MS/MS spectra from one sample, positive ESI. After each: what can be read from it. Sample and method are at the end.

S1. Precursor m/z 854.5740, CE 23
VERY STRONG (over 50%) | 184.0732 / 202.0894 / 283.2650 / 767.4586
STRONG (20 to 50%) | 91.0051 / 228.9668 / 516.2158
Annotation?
Ion formula probably C43H85NO13P+. This scan alone may not settle the call. It comes off at 395 s.

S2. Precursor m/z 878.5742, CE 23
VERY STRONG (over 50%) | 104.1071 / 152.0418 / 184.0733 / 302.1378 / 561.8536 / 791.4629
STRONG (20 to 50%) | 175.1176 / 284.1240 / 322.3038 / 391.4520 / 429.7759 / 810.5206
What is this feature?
Ion formula probably C45H85NO13P+. This scan alone may not settle the call. It comes off at 396 s.

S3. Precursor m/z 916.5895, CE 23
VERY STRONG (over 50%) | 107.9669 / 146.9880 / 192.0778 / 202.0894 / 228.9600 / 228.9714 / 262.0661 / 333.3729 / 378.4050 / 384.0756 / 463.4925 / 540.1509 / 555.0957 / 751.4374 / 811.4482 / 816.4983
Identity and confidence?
Ion formula probably C48H87NO13P+. Another ion of the same compound would help confirm this. It comes off at 397 s.

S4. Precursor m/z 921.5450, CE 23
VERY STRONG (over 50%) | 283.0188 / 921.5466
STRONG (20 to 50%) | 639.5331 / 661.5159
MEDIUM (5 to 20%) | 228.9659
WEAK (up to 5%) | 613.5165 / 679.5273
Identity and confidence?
Ion C48H83NaO13P+, likely [M+Na]+ of C48H83O13P; structure open. Class: Glycerophospholipids. Confidence 0.86. It comes off at 397 s.
Fragment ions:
921.5466 = precursor
283.0188 = C6H13NaO9P+

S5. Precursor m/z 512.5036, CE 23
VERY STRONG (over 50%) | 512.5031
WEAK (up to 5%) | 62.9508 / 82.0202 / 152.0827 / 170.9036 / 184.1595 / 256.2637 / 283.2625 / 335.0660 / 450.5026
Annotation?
Ion formula probably C32H66NO3+. It comes off at 398 s.

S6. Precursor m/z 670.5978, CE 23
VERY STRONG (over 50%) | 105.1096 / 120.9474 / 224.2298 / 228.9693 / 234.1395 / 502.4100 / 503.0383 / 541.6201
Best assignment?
Ion formula probably C40H80NO6+. This scan alone may not settle the call. Some main peaks are unassigned, so the spectrum may be mixed. It comes off at 399 s.

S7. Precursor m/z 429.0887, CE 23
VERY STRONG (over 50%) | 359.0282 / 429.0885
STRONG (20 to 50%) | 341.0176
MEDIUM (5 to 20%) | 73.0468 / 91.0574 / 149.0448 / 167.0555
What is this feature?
Likely siloxane background ion. Confidence 0.95. It comes off at 399 s.

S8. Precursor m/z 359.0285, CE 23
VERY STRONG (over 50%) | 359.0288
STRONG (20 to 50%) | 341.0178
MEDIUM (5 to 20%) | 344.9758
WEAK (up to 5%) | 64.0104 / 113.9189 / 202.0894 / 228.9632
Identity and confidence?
Likely siloxane background ion. Confidence 0.95. It comes off at 400 s.

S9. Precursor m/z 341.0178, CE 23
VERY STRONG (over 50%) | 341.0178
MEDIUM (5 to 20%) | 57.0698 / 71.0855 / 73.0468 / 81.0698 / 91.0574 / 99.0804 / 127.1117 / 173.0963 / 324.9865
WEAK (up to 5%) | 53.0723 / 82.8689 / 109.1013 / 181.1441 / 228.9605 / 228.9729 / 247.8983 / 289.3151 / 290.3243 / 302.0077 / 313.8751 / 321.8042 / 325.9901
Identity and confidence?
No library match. Formula: undetermined. It comes off at 400 s.

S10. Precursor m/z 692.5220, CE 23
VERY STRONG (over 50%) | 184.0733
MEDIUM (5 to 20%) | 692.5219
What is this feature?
Ion C37H75NO8P+, likely [M+H]+ of C37H74NO8P; structure open. Class: Glycerophospholipids. This scan alone may not settle the call. Confidence 0.92. It comes off at 401 s.
Fragment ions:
692.5219 = precursor
184.0733 = C5H15NO4P+

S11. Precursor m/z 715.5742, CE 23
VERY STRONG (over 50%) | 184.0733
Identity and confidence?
Likely the lipid SM 35:2;O2 (C40H79N2O6P, [M+H]+). This scan alone may not settle the call. Confidence 0.78. It comes off at 401 s.
Fragment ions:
184.0733 = C5H15NO4P+

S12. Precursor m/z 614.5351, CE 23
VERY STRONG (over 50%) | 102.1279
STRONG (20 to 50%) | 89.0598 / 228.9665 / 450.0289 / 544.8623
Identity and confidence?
Ion formula probably C36H72NO6+. Confidence 0.56. It comes off at 402 s.
Fragment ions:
102.1279 = C6H16N+

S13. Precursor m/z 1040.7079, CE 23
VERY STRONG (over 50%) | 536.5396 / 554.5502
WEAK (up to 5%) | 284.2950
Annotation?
The ion is C53H102NO18+. Some main peaks are unassigned, so the spectrum may be mixed. It comes off at 403 s.

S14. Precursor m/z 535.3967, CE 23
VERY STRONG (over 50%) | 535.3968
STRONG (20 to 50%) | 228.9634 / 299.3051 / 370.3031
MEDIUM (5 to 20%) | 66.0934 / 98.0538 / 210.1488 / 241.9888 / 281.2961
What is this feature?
Ion formula probably C30H56NaO6+. Another ion of the same compound would help confirm this. It comes off at 404 s.

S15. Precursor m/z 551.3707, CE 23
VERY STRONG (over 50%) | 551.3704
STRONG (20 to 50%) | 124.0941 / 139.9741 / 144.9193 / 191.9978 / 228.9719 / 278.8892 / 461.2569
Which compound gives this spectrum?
Ion formula probably C30H56KO6+. Another ion of the same compound would help confirm this. It comes off at 405 s.

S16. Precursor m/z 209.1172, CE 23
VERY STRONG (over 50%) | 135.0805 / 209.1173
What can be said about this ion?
Ion C12H17O3+, likely [M+H]+ of C12H16O3; structure open. Confidence 0.84. It comes off at 405 s.
Fragment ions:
209.1173 = precursor
135.0805 = C9H11O+ (C3H6O2 lost)

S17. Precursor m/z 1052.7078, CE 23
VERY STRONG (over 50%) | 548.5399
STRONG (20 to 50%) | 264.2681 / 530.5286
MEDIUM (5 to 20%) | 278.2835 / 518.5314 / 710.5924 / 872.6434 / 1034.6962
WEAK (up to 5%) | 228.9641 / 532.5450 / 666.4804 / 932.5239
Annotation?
The ion is C54H102NO18+. Some main peaks are unassigned, so the spectrum may be mixed. It comes off at 406 s.

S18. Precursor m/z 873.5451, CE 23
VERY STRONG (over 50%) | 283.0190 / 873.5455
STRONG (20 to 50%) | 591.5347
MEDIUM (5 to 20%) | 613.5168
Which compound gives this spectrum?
Ion C44H83NaO13P+, likely [M+Na]+ of C44H83O13P; structure open. Class: Glycerophospholipids. Confidence 0.89. It comes off at 406 s.
Fragment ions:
873.5455 = precursor
613.5168 = C38H70NaO4+
591.5347 = C38H71O4+
283.0190 = C6H13NaO9P+

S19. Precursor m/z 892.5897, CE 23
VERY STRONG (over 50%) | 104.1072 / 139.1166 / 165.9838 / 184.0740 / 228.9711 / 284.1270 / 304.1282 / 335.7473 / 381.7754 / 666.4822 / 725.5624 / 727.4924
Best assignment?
Ion formula probably C46H87NO13P+. Another ion of the same compound would help confirm this. It comes off at 406 s.

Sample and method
Sample origin: Homo sapiens
Acquired on: Thermo Orbitrap Exploris 240
Study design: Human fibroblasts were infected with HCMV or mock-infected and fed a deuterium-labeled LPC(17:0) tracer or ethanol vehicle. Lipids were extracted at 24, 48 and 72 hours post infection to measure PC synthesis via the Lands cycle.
Strain: HFF-hTERT fibroblasts
Material: cultured fibroblast cells
Treatment: mock infection
Time: 24 hours post infection
Sample: infection status: Uninfected
Title: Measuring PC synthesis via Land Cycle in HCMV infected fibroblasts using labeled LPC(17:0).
